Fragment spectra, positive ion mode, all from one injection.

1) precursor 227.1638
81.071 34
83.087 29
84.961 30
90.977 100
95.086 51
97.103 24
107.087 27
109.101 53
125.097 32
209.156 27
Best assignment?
Composition C13H23O3+; not identified further. Observed at 4.4 min.

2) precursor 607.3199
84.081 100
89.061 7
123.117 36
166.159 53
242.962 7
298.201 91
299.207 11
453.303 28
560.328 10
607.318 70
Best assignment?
Small ions: 123.117 C9H15+, 84.081 C5H10N+. Possible markers: 84.081 (lysine or pipecolate immonium). Observed at 4.4 min.

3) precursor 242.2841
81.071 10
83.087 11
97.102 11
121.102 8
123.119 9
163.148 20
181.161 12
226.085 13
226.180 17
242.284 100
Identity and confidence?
Tentative composition C16H36N+. Observed at 4.3 min.

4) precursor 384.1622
81.071 7 C6H9+
102.092 6 C5H12NO+
123.118 20 C9H15+
183.027 60 C6H8NaO5+
215.053 100 C7H12NaO6+
216.057 6
305.136 30 C15H22NaO5+
337.162 72
338.170 16
384.163 54 precursor
What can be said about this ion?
C16H27NNaO8+; most likely C16H27NO8 as [M+Na]+. No structure assigned. Confidence 0.73. Observed at 4.4 min.

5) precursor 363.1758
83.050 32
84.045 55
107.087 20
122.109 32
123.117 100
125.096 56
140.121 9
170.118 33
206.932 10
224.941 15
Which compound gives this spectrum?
Formula candidates: C15H27N2O8+ (50% of fragment height). Small ions: 170.118 C9H16NO2+, 125.096 C8H13O+, 123.117 C9H15+, 84.045 C4H6NO+, 83.050 C5H7O+. Possible markers: 84.045 (glutamate or glutamine fragment). Observed at 4.4 min.

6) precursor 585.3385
81.071 34 C6H9+
123.117 94 C9H15+
145.049 18 C6H9O4+
159.065 29 C7H11O4+
202.107 79 C9H16NO4+
216.123 100 C10H18NO4+
324.217 37
371.218 100 C18H31N2O6+
372.221 27
585.337 90 precursor
Annotation?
Tentative composition C29H49N2O10+. Confidence 0.58. Observed at 4.3 min.

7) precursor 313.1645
95.087 9 C7H11+
105.035 11 C7H5O+
109.102 14 C8H13+
139.077 10
149.060 59 C9H9O2+
149.134 12
151.150 14
159.023 13
195.138 100 C12H19O2+
196.144 14
What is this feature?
C16H25O6+; most likely C16H24O6 as [M+H]+. No structure assigned. Confidence 0.83. Observed at 4.4 min.
Chance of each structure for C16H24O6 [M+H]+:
  2-[2-[2-(2-methoxyethoxy)ethoxy]ethoxy]ethyl benzoate, COCCOCCOCCOCCOC(=O)c1ccccc1, p=0.30
  something else, p=0.70

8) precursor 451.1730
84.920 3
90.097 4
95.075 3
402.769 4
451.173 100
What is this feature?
Tentative composition C24H28NaO7+. This scan alone may not settle the call. Observed at 4.4 min.

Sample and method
Listed for the study as a whole: Homo sapiens, environmental samples
MS platform: Orbitrap (Q-Exactive)
Study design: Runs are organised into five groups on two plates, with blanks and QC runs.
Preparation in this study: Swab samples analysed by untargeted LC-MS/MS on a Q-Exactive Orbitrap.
Run details: material: swab
